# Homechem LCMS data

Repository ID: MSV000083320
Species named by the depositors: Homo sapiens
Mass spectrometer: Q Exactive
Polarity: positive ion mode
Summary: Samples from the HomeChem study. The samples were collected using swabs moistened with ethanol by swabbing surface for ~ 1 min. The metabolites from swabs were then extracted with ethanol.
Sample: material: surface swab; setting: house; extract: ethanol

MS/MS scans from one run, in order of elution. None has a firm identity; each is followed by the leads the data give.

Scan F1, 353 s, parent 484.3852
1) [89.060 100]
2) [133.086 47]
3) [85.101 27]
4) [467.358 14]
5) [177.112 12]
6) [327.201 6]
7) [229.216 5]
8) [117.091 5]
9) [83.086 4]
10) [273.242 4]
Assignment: [M+NH4]+ of C24H50O8; a weak lead is CCCCCCCCCCOCCOCCOCCOCCOCCOCCOCCO or something close to it. Class: Organooxygen compounds. Estimated probability 0.66.
Possible structures for C24H50O8 [M+NH4]+ (probability): CCCCCCCCCCOCCOCCOCCOCCOCCOCCOCCO: 0.66 | other: 0.34
Annotated peaks: 83.086: C6H11+ | 85.101: C6H13+ | 89.060: C4H9O2+ | 117.091: C6H13O2+ | 133.086: C6H13O3+ | 177.112: C8H17O4+ | 229.216: C14H29O2+ | 327.201: C14H31O8+ (loss of C10H23N) | 467.358: C24H51O8+ (loss of NH3)

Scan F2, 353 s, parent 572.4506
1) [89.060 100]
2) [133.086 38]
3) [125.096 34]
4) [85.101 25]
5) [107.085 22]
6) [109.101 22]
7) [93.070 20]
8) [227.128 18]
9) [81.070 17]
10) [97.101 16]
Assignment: Ranked ion formulas (unconfirmed): C32H62NO7+ (100% of fragment height). If C32H62NO7+: fragments: 227.128 C12H19O4+, 109.101 C8H13+, 107.085 C8H11+, 97.101 C7H13+, 93.070 C7H9+, 85.101 C6H13+, 81.070 C6H9+. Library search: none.

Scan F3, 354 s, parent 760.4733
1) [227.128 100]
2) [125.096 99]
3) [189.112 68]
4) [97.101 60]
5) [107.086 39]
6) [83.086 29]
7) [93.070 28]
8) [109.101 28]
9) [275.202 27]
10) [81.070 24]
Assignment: Small ions: 109.101 C8H13+, 107.086 C8H11+, 97.101 C7H13+, 93.070 C7H9+, 83.086 C6H11+, 81.070 C6H9+. Formula: undetermined. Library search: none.

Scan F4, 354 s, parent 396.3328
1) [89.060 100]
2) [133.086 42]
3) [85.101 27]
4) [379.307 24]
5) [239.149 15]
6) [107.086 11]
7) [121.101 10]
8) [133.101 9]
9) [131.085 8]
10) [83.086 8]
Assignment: Ion C20H46NO6+, likely [M+NH4]+ of C20H42O6; structure open. A better scan would help confirm this. Estimated probability 0.90.
Possible structures for C20H42O6 [M+NH4]+ (probability): 2-[2-[2-[2-(2-decoxyethoxy)ethoxy]ethoxy]ethoxy]ethanol, CCCCCCCCCCOCCOCCOCCOCCOCCO: 0.50 | CCCCC(C)CCCCOCCOCCOCCOCCOCCO: 0.06 | CCCCCC(CCC)COCCOCCOCCOCCOCCO: 0.04 | other: 0.40
Annotated peaks: 83.086: C6H11+ | 85.101: C6H13+ | 89.060: C4H9O2+ | 107.086: C8H11+ | 131.085: C10H11+ | 133.086: C6H13O3+ | 133.101: C10H13+ | 239.149: C10H23O6+ (loss of C10H23N) | 379.307: C20H43O6+ (loss of NH3)

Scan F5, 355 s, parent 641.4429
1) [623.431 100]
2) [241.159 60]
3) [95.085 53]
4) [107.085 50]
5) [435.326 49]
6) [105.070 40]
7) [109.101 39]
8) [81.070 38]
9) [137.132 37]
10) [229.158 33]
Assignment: Ion formula probably C39H61O7+. Another ion of the same compound would help confirm this. Estimated probability 0.75.
Annotated peaks: 81.070: C6H9+ | 95.085: C7H11+ | 105.070: C8H9+ | 107.085: C8H11+ | 109.101: C8H13+ | 137.132: C10H17+ | 229.158: C16H21O+ | 241.159: C17H21O+ | 435.326: C30H43O2+ | 623.431: C39H59O6+ (loss of H2O)

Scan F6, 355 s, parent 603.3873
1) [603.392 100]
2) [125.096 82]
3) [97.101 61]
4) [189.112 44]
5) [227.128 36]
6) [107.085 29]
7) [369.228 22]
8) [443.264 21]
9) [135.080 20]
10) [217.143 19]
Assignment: Ion formula probably C35H55O8+. A better scan would help confirm this. Estimated probability 0.73.
Annotated peaks: 97.101: C7H13+ | 107.085: C8H11+ | 189.112: C9H17O4+ | 217.143: C11H21O4+ | 227.128: C12H19O4+ | 369.228: C20H33O6+ | 443.264: C23H39O8+ (loss of C12H16) | 603.392: C35H55O8+ precursor

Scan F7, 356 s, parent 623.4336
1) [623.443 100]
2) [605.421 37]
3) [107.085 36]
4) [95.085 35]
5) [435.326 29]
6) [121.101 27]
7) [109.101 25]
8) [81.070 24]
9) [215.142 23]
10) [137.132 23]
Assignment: Neutral losses: H2O to 605.421. Small ions: 137.132 C10H17+, 109.101 C8H13+, 107.085 C8H11+, 95.085 C7H11+, 81.070 C6H9+. Ranked ion formulas (unconfirmed): C38H60N2O3P+ (100% of fragment height). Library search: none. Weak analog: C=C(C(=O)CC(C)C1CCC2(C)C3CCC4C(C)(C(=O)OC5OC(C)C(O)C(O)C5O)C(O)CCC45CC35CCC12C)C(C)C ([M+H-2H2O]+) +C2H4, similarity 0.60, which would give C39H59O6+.

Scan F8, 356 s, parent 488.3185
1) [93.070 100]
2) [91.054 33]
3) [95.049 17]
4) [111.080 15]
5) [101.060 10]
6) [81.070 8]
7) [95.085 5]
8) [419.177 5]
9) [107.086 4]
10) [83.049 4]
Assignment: Small ions: 111.080 C7H11O+, 101.060 C5H9O2+, 95.085 C7H11+, 95.049 C6H7O+, 93.070 C7H9+, 91.054 C7H7+, 81.070 C6H9+. Ranked ion formulas (unconfirmed): C29H46NO3S+ (96% of fragment height). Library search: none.

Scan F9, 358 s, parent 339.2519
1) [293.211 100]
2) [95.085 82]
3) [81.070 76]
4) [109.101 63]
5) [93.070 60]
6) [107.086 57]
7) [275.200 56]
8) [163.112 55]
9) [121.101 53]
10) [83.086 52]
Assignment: Tentatively the lipid FA 18:3;O2 ethyl ester (C20H34O4, [M+H]+). Estimated probability 0.51.
Annotated peaks: 81.070: C6H9+ | 83.086: C6H11+ | 93.070: C7H9+ | 95.085: C7H11+ | 107.086: C8H11+ | 109.101: C8H13+ | 163.112: C11H15O+ (loss of C9H20O3) | 275.200: C18H27O2+ (loss of C2H8O2) | 293.211: C18H29O3+ (loss of C2H6O)

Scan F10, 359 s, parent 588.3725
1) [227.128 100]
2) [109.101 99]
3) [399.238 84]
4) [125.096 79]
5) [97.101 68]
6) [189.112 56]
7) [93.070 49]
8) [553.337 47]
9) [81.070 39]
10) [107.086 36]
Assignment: Ion formula probably C30H54NO10+.
Annotated peaks: 81.070: C6H9+ | 93.070: C7H9+ | 97.101: C7H13+ | 107.086: C8H11+ | 109.101: C8H13+ | 189.112: C9H17O4+ | 227.128: C12H19O4+ | 399.238: C21H35O7+ (loss of C9H19NO3) | 553.337: C30H49O9+ (loss of H2O + NH3)

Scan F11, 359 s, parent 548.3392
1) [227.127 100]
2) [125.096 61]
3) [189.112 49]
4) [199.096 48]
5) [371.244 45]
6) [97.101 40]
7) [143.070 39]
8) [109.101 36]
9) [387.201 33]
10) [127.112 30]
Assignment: Small ions: 127.112 C8H15O+, 109.101 C8H13+, 97.101 C7H13+. Formula: undetermined. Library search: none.

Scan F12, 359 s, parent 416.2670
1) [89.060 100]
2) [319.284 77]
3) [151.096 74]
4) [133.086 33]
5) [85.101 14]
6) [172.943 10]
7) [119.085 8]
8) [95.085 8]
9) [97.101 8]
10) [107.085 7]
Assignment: Likely 2-[2-(2-dodecoxyethoxy)ethoxy]ethyl hydrogen sulfate, CCCCCCCCCCCCOCCOCCOCCOS(=O)(=O)O or a close isomer (C18H38O7S, [M+NH4]+). Estimated probability 0.74.
Possible structures for C18H38O7S [M+NH4]+ (probability): 2-[2-(2-dodecoxyethoxy)ethoxy]ethyl hydrogen sulfate, CCCCCCCCCCCCOCCOCCOCCOS(=O)(=O)O: 0.74 | other: 0.26
Annotated peaks: 85.101: C6H13+ | 89.060: C4H9O2+ | 95.085: C7H11+ | 97.101: C7H13+ | 107.085: C8H11+ | 119.085: C9H11+ | 133.086: C6H13O3+ | 151.096: C6H15O4+ | 319.284: C18H39O4+ (loss of H3NO3S)

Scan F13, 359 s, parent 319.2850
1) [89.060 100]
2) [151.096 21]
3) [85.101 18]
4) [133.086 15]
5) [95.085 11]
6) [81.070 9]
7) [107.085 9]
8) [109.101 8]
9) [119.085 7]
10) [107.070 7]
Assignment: Likely Triethylene Glycol Monododecyl Ether, CCCCCCCCCCCCOCCOCCOCCO or a close isomer (C18H38O4, [M+H]+). Class: Organooxygen compounds. Estimated probability 0.84.
Possible structures for C18H38O4 [M+H]+ (probability): Triethylene Glycol Monododecyl Ether, CCCCCCCCCCCCOCCOCCOCCO: 0.38 | other: 0.62
Annotated peaks: 81.070: C6H9+ | 85.101: C6H13+ | 95.085: C7H11+ | 107.070: C4H11O3+ | 107.085: C8H11+ | 109.101: C8H13+ | 119.085: C9H11+ | 151.096: C6H15O4+ (loss of C12H24)

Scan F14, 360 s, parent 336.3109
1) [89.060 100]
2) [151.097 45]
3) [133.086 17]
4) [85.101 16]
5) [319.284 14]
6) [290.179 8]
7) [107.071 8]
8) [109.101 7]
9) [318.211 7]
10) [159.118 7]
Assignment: Likely Triethylene Glycol Monododecyl Ether, CCCCCCCCCCCCOCCOCCOCCO or a close isomer (C18H38O4, [M+NH4]+). Estimated probability 0.70.
Possible structures for C18H38O4 [M+NH4]+ (probability): Triethylene Glycol Monododecyl Ether, CCCCCCCCCCCCOCCOCCOCCO: 0.70 | 2-[2-[2-(10-methylundecoxy)ethoxy]ethoxy]ethanol, CC(C)CCCCCCCCCOCCOCCOCCO: 0.06 | 2-[2-[2-(3-methylundecoxy)ethoxy]ethoxy]ethanol, CCCCCCCCC(C)CCOCCOCCOCCO: 0.05 | 2-[2-[2-(9-methylundecoxy)ethoxy]ethoxy]ethanol, CCC(C)CCCCCCCCOCCOCCOCCO: 0.04 | 2-[2-[2-(5-methylundecoxy)ethoxy]ethoxy]ethanol, CCCCCCC(C)CCCCOCCOCCOCCO: 0.03 | other: 0.12
Annotated peaks: 85.101: C6H13+ | 107.071: C4H11O3+ | 109.101: C8H13+ | 151.097: C6H15O4+ (loss of C12H27N) | 319.284: C18H39O4+ (loss of NH3)

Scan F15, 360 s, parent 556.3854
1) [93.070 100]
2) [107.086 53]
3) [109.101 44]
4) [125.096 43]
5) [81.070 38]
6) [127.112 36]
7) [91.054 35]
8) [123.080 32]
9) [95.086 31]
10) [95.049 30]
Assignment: Ion formula probably C30H54NO8+. Another ion of the same compound would help confirm this. Estimated probability 0.72.
Annotated peaks: 81.070: C6H9+ | 91.054: C7H7+ | 93.070: C7H9+ | 95.049: C6H7O+ | 95.086: C7H11+ | 107.086: C8H11+ | 109.101: C8H13+ | 127.112: C8H15O+
